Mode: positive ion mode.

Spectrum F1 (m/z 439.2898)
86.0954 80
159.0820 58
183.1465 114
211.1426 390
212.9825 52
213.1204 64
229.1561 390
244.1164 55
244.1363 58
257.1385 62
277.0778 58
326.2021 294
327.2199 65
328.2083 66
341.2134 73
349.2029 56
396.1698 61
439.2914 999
Best ion formula, uncertain: C22H39N4O5+. Estimated probability 0.58. Retention time: 173 s.
Ranked candidates for C22H38N4O5 [M+H]+: 6% CC(C)CC(N)C(=O)N1CCCC1C(=O)N1CCCC1C(=O)NC(CC(C)C)C(=O)O | 5% CCC(C)C(NC(=O)C1CCCN1C(=O)C1CCCN1C(=O)C(N)CC(C)C)C(=O)O (in silico) | 3% CCC(C)C(N)C(=O)N1CCCC1C(=O)N1CCCC1C(=O)NC(C(=O)O)C(C)CC (in silico) | 86% something else
Peak assignments: 86.0954: C5H12N+ | 183.1465: C10H19N2O+ | 211.1426: C11H19N2O2+ | 244.1164: C11H18NO5+ | 257.1385: C13H21O5+ | 327.2199: C19H27N4O+ | 341.2134: C16H29N4O4+ loss of C6H10O | 349.2029: C20H29O5+ loss of C2H10N4 | 439.2914: C22H39N4O5+ (precursor)

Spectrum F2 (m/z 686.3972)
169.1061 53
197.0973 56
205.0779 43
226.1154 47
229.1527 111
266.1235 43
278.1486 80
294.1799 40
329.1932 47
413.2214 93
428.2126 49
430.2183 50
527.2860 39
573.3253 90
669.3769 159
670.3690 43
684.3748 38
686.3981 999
Best ion formula, uncertain: C33H52N9O7+. The call may need more than this one scan. Estimated probability 0.61. Retention time: 178 s.
Ranked candidates for C33H51N9O7 [M+H]+: 37% CCC(C)C(NC(=O)C1CCCN1C(=O)C(Cc1ccccc1)NC(=O)C1CCCN1C(=O)CNC(=O)C(N)CCCNC(=N)N)C(=O)O | 63% something else
Peak assignments: 669.3769: C33H49N8O7+ loss of NH3 | 670.3690: C32H48N9O7+ loss of CH4 | 686.3981: C33H52N9O7+ (precursor)

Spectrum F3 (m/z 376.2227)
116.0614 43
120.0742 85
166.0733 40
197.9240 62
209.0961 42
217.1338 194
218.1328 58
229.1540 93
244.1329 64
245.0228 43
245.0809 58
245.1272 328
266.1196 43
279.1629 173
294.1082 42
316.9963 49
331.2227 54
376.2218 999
Ion C20H30N3O4+, likely [M+H]+ of C20H29N3O4; structure open. A better scan would help confirm this. Estimated probability 0.89. Retention time: 178 s.
Peak assignments: 217.1338: C13H17N2O+ | 229.1540: C11H21N2O3+ | 244.1329: C15H18NO2+ | 245.0809: C14H13O4+ | 245.1272: C14H17N2O2+ | 376.2218: C20H30N3O4+ (precursor)

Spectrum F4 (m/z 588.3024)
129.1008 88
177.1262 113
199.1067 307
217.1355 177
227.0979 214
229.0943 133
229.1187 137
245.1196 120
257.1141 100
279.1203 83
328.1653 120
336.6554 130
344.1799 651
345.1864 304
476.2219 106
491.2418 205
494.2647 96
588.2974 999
Ion C29H42N5O8+, likely [M+H]+ of C29H41N5O8; structure open. A better scan would help confirm this. Estimated probability 0.88. Retention time: 178 s.
Peak assignments: 129.1008: C6H13N2O+ | 177.1262: C12H17O+ | 199.1067: C9H15N2O3+ | 227.0979: C5H15N4O6+ | 229.1187: C10H17N2O4+ | 328.1653: C18H22N3O3+ | 491.2418: C25H35N2O8+ loss of C4H7N3 | 588.2974: C29H42N5O8+ (precursor)

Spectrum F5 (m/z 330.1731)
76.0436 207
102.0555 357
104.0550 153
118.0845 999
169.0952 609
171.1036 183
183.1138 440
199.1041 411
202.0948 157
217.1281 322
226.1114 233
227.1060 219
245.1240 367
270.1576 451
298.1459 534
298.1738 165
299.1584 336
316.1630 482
Precursor loses CH4O to 298.1459. By mass alone: 118.0845 C5H12NO2+, 102.0555 C4H8NO2+. Retention time: 180 s.

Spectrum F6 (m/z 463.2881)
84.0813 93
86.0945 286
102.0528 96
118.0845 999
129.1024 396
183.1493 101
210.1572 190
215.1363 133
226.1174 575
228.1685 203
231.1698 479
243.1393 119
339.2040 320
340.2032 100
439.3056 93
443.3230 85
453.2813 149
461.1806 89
By mass alone: 118.0845 C5H12NO2+, 102.0528 C4H8NO2+, 86.0945 C5H12N+, 84.0813 C5H10N+. Often a marker: 86.0945 (leucine or isoleucine immonium); isomers are possible. Retention time: 182 s.

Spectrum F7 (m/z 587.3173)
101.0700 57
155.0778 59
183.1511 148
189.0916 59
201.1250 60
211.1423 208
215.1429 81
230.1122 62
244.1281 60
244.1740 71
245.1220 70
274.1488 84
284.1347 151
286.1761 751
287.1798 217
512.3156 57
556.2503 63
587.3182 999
Ion C29H43N6O7+, likely [M+H]+ of C29H42N6O7; structure open. Class: Polypeptides. A better scan would help confirm this. Estimated probability 0.91. Retention time: 185 s.
Peak assignments: 101.0700: C4H9N2O+ | 189.0916: C12H13O2+ | 211.1423: C11H19N2O2+ | 215.1429: C15H19O+ | 230.1122: C9H16N3O4+ | 244.1281: C10H18N3O4+ | 244.1740: C10H22N5O2+ | 274.1488: C10H20N5O4+ | 284.1347: C11H18N5O4+ | 587.3182: C29H43N6O7+ (precursor)

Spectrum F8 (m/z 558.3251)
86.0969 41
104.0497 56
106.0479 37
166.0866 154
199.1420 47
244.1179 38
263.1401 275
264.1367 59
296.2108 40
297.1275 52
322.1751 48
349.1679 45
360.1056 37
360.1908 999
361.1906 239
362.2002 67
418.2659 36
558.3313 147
[M+H]+ of C29H43N5O6; a weak lead is CC(C)C(N)C(=O)NC(C(=O)N1CCCC1C(=O)N1CCCC1C(=O)NC(Cc1ccccc1)C(=O)O)C(C)C or something close to it. Class: Polypeptides. A better scan would help confirm this. Estimated probability 0.62. Retention time: 186 s.
Ranked candidates for C29H43N5O6 [M+H]+: 62% CC(C)C(N)C(=O)NC(C(=O)N1CCCC1C(=O)N1CCCC1C(=O)NC(Cc1ccccc1)C(=O)O)C(C)C | 38% something else
Peak assignments: 86.0969: C5H12N+ | 104.0497: C7H6N+ | 166.0866: C9H12NO2+ | 264.1367: C18H18NO+ | 296.2108: C19H26N3+ | 297.1275: C22H17O+ | 322.1751: C16H24N3O4+ | 360.1908: C19H26N3O4+ | 362.2002: C14H28N5O6+ | 558.3313: C29H44N5O6+ (precursor)

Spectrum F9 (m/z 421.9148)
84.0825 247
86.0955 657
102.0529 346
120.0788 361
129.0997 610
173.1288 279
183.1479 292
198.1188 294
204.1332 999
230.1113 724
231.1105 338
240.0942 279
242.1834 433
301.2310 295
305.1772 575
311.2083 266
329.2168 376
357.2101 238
By mass alone: 102.0529 C4H8NO2+, 86.0955 C5H12N+. Often a marker: 86.0955 (leucine or isoleucine immonium); isomers are possible. Retention time: 186 s.

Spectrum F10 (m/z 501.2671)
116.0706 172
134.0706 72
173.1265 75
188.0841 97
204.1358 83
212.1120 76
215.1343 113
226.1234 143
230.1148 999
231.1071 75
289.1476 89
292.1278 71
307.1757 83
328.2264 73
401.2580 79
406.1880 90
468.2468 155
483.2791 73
Best ion formula, uncertain: C27H33N8O2+. A better scan would help confirm this. Estimated probability 0.59. Retention time: 187 s.
Ranked candidates for C27H32N8O2 [M+H]+: 20% CCc1nc(N)nc(N)c1-c1ccc(OCCCOc2ccc(-c3c(N)nc(N)nc3CC)cc2)cc1 | 80% something else
Peak assignments: 116.0706: C5H10NO2+ | 134.0706: C7H8N3+ | 226.1234: C15H16NO+ | 231.1071: C9H11N8+ | 289.1476: C12H17N8O+ | 292.1278: C15H14N7+

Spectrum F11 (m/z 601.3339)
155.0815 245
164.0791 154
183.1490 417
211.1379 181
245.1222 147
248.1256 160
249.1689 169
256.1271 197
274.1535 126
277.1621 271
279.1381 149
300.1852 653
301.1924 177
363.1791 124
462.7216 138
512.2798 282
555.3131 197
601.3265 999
Unassigned. Retention time: 188 s.

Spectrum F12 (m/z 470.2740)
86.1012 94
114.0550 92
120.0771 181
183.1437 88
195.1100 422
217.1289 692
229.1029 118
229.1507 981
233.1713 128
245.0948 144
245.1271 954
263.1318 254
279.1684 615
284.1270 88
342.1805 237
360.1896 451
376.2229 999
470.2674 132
By mass alone: 114.0550 C5H8NO2+. Retention time: 189 s.

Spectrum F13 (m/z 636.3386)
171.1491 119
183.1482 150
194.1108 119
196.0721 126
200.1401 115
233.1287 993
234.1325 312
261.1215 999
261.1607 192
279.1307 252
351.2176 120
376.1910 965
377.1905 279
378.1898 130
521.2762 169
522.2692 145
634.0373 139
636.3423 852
Ion C34H46N5O7+, likely [M+H]+ of C34H45N5O7; structure open. A better scan would help confirm this. Estimated probability 0.90. Retention time: 190 s.
Peak assignments: 171.1491: C9H19N2O+ | 183.1482: C10H19N2O+ | 194.1108: C6H16N3O4+ | 196.0721: C8H10N3O3+ | 233.1287: C13H17N2O2+ | 261.1215: C14H17N2O3+ | 376.1910: C24H26NO3+ | 521.2762: C29H37N4O5+ | 636.3423: C34H46N5O7+ (precursor)

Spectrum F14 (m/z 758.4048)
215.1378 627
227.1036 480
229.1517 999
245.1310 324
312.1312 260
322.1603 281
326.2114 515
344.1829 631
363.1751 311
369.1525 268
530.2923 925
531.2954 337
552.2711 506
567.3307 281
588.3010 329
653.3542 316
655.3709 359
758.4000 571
Ion C37H56N7O10+, likely [M+H]+ of C37H55N7O10; structure open. A better scan would help confirm this. Estimated probability 0.80. Retention time: 194 s.
Ranked candidates for C37H55N7O10 [M+H]+: 16% CC(NC(=O)C(N)C(C)C)C(=O)N1CCCC1C(=O)NC(Cc1ccccc1)C(=O)N1CCCC1C(=O)NC(CCC(=O)O)C(=O)NC(C(=O)O)C(C)C (in silico) | 84% something else
Peak assignments: 215.1378: C10H19N2O3+ | 245.1310: C19H17+ | 758.4000: C37H56N7O10+ (precursor)

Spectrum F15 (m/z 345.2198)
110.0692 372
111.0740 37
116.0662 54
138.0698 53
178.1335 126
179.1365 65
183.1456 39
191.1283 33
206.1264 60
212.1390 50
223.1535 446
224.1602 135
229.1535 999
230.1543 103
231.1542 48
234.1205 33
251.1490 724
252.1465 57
Probably not a sample metabolite as such: magnesium adduct ion, MgC13H34N2O5Na+. Estimated probability 0.51. Retention time: 194 s.

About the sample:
Sample origin: Staphylococcus aureus
MS platform: maXis
Study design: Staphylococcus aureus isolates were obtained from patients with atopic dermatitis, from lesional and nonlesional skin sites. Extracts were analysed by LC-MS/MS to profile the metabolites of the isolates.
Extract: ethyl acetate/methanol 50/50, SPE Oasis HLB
Clinical group: atopic dermatitis
Material: bacterial isolate extract
Dataset: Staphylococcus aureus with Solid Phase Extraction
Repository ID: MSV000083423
